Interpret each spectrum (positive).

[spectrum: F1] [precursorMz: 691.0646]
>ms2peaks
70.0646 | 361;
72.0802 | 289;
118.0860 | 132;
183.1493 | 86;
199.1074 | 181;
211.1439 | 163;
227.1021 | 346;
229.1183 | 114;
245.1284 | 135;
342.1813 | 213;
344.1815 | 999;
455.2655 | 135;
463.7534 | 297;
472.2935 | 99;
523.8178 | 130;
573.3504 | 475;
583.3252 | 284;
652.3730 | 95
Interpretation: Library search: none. No formula scored well. By mass alone: 118.0860 C5H12NO2+, 72.0802 C4H10N+, 70.0646 C4H8N+. Often a marker: 70.0646 (proline immonium); isomers are possible. RT 7.8 min.

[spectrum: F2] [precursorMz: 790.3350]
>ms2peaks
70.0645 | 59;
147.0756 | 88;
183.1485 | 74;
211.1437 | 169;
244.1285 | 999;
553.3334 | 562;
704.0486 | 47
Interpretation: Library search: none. No formula scored well. By mass alone: 147.0756 C5H11N2O3+, 70.0645 C4H8N+. RT 8.0 min.

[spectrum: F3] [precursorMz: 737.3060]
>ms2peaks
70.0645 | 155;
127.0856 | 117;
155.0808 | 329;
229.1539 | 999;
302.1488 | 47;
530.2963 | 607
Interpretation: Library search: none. Candidate ion formulas, none certain: C30H49N4O17+ (score 0.10, explains 100%). By mass alone: 70.0645 C4H8N+. Often a marker: 70.0645 (proline immonium); isomers are possible. RT 7.5 min.

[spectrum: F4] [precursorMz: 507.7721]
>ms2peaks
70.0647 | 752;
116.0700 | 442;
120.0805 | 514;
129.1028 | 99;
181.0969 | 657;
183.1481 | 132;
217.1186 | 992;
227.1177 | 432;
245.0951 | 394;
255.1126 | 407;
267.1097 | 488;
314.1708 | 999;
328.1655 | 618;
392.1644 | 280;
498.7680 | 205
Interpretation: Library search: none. No formula scored well. By mass alone: 129.1028 C6H13N2O+, 120.0805 C8H10N+, 116.0700 C5H10NO2+, 70.0647 C4H8N+. Often a marker: 120.0805 (phenylalanine immonium), 70.0647 (proline immonium); isomers are possible. RT 4.0 min.

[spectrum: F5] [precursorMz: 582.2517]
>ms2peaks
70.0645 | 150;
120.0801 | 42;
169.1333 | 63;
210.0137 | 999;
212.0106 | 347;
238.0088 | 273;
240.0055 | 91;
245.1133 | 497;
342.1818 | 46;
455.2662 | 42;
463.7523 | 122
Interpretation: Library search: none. No formula scored well. By mass alone: 169.1333 C9H17N2O+, 70.0645 C4H8N+. Often a marker: 70.0645 (proline immonium); isomers are possible. RT 9.1 min.

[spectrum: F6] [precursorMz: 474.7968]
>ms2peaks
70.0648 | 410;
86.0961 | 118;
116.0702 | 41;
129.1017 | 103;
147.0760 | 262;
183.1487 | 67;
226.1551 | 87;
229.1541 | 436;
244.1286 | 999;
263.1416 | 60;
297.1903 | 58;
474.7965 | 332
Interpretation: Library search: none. No formula scored well. By mass alone: 86.0961 C5H12N+, 70.0648 C4H8N+. Often a marker: 70.0648 (proline immonium); isomers are possible. RT 4.4 min.

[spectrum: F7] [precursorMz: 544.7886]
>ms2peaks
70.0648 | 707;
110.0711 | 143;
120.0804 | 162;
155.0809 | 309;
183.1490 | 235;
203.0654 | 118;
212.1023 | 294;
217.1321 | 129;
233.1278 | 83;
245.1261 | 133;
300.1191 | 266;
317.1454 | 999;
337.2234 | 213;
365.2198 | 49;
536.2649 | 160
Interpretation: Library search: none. No formula scored well. By mass alone: 120.0804 C8H10N+, 70.0648 C4H8N+. Often a marker: 120.0804 (phenylalanine immonium), 70.0648 (proline immonium); isomers are possible. RT 5.7 min.

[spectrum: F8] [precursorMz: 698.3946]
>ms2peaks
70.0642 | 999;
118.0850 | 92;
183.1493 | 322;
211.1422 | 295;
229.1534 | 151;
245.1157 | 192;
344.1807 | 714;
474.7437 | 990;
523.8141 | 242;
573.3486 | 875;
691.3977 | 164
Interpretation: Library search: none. No formula scored well. By mass alone: 118.0850 C5H12NO2+, 70.0642 C4H8N+. Often a marker: 70.0642 (proline immonium); isomers are possible. RT 7.9 min.

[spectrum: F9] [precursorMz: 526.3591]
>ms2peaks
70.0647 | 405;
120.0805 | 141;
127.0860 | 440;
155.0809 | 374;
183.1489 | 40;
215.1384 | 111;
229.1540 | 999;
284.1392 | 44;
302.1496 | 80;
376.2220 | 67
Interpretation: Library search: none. No formula scored well. By mass alone: 120.0805 C8H10N+, 70.0647 C4H8N+. Often a marker: 70.0647 (proline immonium); isomers are possible. RT 5.2 min.

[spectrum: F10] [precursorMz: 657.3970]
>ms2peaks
70.0649 | 144 "C4H8N+";
126.0553 | 61 "C6H8NO2+";
171.1492 | 175 "C9H19N2O+";
199.1443 | 235 "C10H19N2O2+";
263.1393 | 829 "C14H19N2O3+";
360.1925 | 999;
657.3982 | 544 "C34H53N6O7+ (precursor)"
Interpretation: [M+H]+ of C34H52N6O7; probably CC(C)C(N)C(=O)NC(C(=O)NC(C(=O)N1CCCC1C(=O)N1CCCC1C(=O)NC(Cc1ccccc1)C(=O)O)C(C)C)C(C)C or a near isomer. Likely class: Polypeptides. Estimated probability 0.70. RT 5.8 min.
Chance of each structure for C34H52N6O7 [M+H]+: CC(C)C(N)C(=O)NC(C(=O)NC(C(=O)N1CCCC1C(=O)N1CCCC1C(=O)NC(Cc1ccccc1)C(=O)O)C(C)C)C(C)C, p=70%; something else, p=30%

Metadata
Sample origin: Burkholderia ambifaria
Instrument: impact II
Medium: LB
Time: 48 h
Extract: solid-phase extraction
Strain: HI4274
Dataset: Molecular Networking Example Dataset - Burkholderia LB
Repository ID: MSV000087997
